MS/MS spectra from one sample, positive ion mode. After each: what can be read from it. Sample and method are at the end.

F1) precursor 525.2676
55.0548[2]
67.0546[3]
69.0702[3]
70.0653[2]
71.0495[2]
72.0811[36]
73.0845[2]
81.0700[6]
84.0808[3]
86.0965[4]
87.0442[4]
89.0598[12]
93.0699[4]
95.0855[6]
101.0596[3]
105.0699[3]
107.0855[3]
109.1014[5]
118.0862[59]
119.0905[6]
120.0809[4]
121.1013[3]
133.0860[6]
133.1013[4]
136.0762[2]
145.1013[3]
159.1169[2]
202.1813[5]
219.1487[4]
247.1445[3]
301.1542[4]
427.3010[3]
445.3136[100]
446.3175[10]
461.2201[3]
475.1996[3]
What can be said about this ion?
Tentative composition C27H41O10+. Another ion of the same compound would help confirm this. Much of the strong signal is not assigned to this ion. Observed at 4.6 min.

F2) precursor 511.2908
55.0547[3]
72.0810[64] C4H10N+
89.0597[2]
120.0808[100] C8H10N+
121.0842[3]
166.0863[11] C9H12NO2+
171.1492[17] C9H19N2O+
199.1440[11] C10H19N2O2+
217.1548[4]
219.1493[36] C13H19N2O+
220.1531[2]
247.1439[25] C14H19N2O2+
265.1544[14] C14H21N2O3+
267.1490[8] C17H19N2O+
295.1437[6] C18H19N2O2+
313.1539[13] C18H21N2O3+
346.2126[3]
Identity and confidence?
[M+H]+ of C28H38N4O5; probably Bilaid A, CC(C)C(NC(=O)C(N)Cc1ccccc1)C(=O)NC(C(=O)NC(Cc1ccccc1)C(=O)O)C(C)C or a near isomer. Confidence 0.71. Observed at 4.6 min.
Candidates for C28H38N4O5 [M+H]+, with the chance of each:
- 0.71 Bilaid A, CC(C)C(NC(=O)C(N)Cc1ccccc1)C(=O)NC(C(=O)NC(Cc1ccccc1)C(=O)O)C(C)C
- 0.29 not listed

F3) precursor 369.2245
67.0546[18] C5H7+
69.0700[8] C5H9+
81.0700[14] C6H9+
83.0857[8] C6H11+
85.0648[9] C5H9O+
93.0699[14] C7H9+
95.0856[22] C7H11+
105.0697[7] C8H9+
107.0855[19] C8H11+
109.1012[30] C8H13+
111.0804[9] C7H11O+
116.0703[7]
119.0857[7] C9H11+
121.1012[12] C9H13+
133.1009[7]
145.1013[10] C11H13+
147.1169[8] C11H15+
149.1326[13] C11H17+
195.0993[10] C9H16NaO3+
197.1327[14] C15H17+
209.1146[31] C10H18NaO3+
209.1328[10]
223.1485[10]
227.1433[7] C16H19O+
243.1378[72]
249.1449[9] C13H22NaO3+
269.1532[11]
281.1354[67] C13H22NaO5+ (C5H12O lost)
299.2004[7]
305.2258[14]
307.2239[100] C17H32NaO3+ (CH2O3 lost)
309.1660[36] C15H26NaO5+ (C3H8O lost)
317.1750[7]
323.2364[14]
333.2209[11]
351.2332[33]
Identity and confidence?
Tentative composition C18H34NaO6+. Confidence 0.57. Observed at 4.6 min.
Candidates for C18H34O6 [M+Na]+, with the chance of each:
- 0.19 Phloionic acid, O=C(O)CCCCCCCC(O)C(O)CCCCCCCC(=O)O
- 0.81 not listed

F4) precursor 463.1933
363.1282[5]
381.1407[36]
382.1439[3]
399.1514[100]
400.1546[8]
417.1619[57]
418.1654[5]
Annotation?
Composition C22H32NaO9+; not identified further. A better scan would help confirm this. Much of the strong signal is not assigned to this ion. Observed at 4.6 min.

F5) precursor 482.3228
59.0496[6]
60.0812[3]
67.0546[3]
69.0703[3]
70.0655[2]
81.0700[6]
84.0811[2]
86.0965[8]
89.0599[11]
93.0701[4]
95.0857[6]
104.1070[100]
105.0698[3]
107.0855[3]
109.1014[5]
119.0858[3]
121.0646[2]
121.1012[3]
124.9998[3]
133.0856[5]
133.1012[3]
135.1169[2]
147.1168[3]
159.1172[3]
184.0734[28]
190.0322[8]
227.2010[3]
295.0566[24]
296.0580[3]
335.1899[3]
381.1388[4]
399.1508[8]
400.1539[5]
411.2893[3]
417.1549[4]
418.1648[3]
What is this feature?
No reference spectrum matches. Formula candidates: C23H49NO7P+, score 0.19. Low-mass fragments fit 109.1014 C8H13+, 104.1070 C5H14NO+, 95.0857 C7H11+, 89.0599 C4H9O2+, 86.0965 C5H12N+, 81.0700 C6H9+, 59.0496 C3H7O+. Possible markers: 104.1070 (choline). Observed at 4.7 min.

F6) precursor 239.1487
55.0548[5] C4H7+
56.9653[10]
57.0704[4]
59.0495[4]
67.0546[5] C5H7+
69.0702[8] C5H9+
81.0700[10] C6H9+
83.0859[4] C6H11+
84.9598[4]
89.0598[100] C4H9O2+
91.0541[3]
93.0699[6] C7H9+
95.0855[9] C7H11+
105.0335[7] C7H5O+
107.0855[6] C8H11+
109.0651[4] C7H9O+
109.1012[6] C8H13+
118.0778[5]
119.0856[6] C9H11+
121.1012[9] C9H13+
123.0804[18] C8H11O+
133.0859[39]
137.0960[3]
161.1325[6]
163.0751[5]
174.9917[12]
177.1127[3]
178.1228[13]
179.1260[3]
179.1431[4]
193.0020[13]
198.0007[14]
203.1432[4]
216.0115[13]
221.1545[3]
239.1450[8]
Which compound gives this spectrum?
Tentatively pentaethylene glycol, OCCOCCOCCOCCOCCO or a related isomer (C10H22O6, [M+H]+). Confidence 0.56. Observed at 4.7 min.
Candidates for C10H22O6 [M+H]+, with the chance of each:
- 0.45 pentaethylene glycol, OCCOCCOCCOCCOCCO
- 0.04 OCCOCC(COCCO)COCCO
- 0.04 4-[2-[2-(2-hydroxyethoxy)ethoxy]ethoxy]butane-1,3-diol, OCCOCCOCCOCC(O)CCO
- 0.47 not listed

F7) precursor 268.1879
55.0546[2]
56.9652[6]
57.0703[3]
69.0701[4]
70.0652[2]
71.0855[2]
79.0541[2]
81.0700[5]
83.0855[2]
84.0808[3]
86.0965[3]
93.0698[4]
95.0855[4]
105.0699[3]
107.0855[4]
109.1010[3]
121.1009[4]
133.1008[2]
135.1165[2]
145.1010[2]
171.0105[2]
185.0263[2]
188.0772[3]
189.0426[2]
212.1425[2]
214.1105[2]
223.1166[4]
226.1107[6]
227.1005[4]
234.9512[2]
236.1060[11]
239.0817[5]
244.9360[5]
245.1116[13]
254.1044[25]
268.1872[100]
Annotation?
Composition C13H27NNaO3+; not identified further. Another ion of the same compound would help confirm this. Observed at 4.7 min.

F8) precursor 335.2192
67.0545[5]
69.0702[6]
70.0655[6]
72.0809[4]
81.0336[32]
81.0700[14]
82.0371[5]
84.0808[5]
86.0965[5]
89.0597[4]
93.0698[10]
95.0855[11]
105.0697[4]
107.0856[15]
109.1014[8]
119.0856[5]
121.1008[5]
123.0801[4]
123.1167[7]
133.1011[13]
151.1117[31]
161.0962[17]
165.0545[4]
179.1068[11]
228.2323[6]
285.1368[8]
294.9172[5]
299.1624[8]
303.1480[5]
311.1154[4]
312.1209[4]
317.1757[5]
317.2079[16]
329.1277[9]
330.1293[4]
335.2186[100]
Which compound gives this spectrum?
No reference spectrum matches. No confident formula. Precursor loses H2O to 317.2079. Low-mass fragments fit 123.1167 C9H15+, 121.1008 C9H13+, 119.0856 C9H11+, 109.1014 C8H13+, 107.0856 C8H11+, 105.0697 C8H9+, 95.0855 C7H11+, 93.0698 C7H9+, 89.0597 C4H9O2+, 86.0965 C5H12N+, 84.0808 C5H10N+, 81.0700 C6H9+, 81.0336 C5H5O+, 72.0809 C4H10N+, 70.0655 C4H8N+, 69.0702 C5H9+, 67.0545 C5H7+. Possible markers: 86.0965 (leucine or isoleucine immonium), 84.0808 (lysine or pipecolate immonium), 70.0655 (proline immonium). Observed at 4.7 min.

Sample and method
Sample origin: Homo sapiens
Acquired on: Q Exactive
Study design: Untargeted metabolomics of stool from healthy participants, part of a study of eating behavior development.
Extract: ethanol-water (9:1)
Clinical group: healthy
Method: C18 RP-UHPLC, Q Exactive, positive mode
Material: stool
Dataset: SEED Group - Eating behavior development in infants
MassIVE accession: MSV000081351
